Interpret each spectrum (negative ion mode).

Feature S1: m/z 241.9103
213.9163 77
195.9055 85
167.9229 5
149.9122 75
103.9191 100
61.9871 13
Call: Likely inorganic or metal-containing ion. The spectrum may be mixed. Elutes at 209 s. Energy setting: 30.

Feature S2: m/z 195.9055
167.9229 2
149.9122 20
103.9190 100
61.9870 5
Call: Likely inorganic or metal-containing ion. Elutes at 209 s. Energy setting: 30.

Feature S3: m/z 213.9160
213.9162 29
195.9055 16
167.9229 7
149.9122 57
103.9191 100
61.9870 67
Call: Likely inorganic or metal-containing ion. Elutes at 209 s. Energy setting: 30.

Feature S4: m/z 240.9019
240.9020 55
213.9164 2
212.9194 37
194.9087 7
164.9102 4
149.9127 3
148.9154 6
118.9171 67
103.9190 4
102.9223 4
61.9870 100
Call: Likely inorganic or metal-containing ion. Elutes at 210 s. Energy setting: 30.

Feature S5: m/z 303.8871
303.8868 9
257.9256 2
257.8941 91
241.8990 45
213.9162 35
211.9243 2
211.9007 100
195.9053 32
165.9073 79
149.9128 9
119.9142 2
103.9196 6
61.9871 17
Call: Likely inorganic or metal-containing ion. Elutes at 210 s. Energy setting: 30.

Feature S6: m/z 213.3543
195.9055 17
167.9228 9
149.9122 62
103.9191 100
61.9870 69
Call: Likely inorganic or metal-containing ion. Elutes at 211 s. Energy setting: 30.

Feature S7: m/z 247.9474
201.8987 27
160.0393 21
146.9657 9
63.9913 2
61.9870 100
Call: Likely inorganic or metal-containing ion. Elutes at 211 s. Energy setting: 30.

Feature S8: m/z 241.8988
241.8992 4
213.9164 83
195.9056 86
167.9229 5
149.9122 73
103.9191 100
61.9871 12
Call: Likely inorganic or metal-containing ion. Elutes at 212 s. Energy setting: 30.

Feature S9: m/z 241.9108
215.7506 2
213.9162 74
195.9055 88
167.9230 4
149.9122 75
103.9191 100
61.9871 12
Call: Likely inorganic or metal-containing ion. The spectrum may be mixed. Elutes at 212 s. Energy setting: 30.

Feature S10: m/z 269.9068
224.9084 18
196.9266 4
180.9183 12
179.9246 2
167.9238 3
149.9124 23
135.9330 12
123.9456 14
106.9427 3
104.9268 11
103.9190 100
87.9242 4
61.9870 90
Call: Likely inorganic or metal-containing ion. Elutes at 212 s. Energy setting: 30.

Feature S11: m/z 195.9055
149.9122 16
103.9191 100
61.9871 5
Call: Likely inorganic or metal-containing ion. Elutes at 212 s. Energy setting: 30.

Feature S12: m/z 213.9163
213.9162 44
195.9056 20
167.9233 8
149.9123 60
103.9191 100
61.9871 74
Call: Likely inorganic or metal-containing ion. Elutes at 213 s. Energy setting: 30.

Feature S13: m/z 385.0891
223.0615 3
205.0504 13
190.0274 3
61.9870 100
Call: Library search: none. No formula scored well. Elutes at 213 s. Energy setting: 30.

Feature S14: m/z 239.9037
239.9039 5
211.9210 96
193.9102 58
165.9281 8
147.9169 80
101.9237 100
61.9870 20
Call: Likely inorganic or metal-containing ion. Elutes at 214 s. Energy setting: 30.

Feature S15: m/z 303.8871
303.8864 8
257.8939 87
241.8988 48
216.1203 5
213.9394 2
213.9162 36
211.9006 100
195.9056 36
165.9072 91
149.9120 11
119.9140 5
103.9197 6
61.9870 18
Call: Likely inorganic or metal-containing ion. Elutes at 214 s. Energy setting: 30.

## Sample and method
Organism or sample type: Arabidopsis thaliana
Instrument: Thermo Q Exactive HF hybrid Orbitrap
Sample: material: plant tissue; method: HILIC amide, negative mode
Title: Arabidopsis Nit1 knockout metabolomics
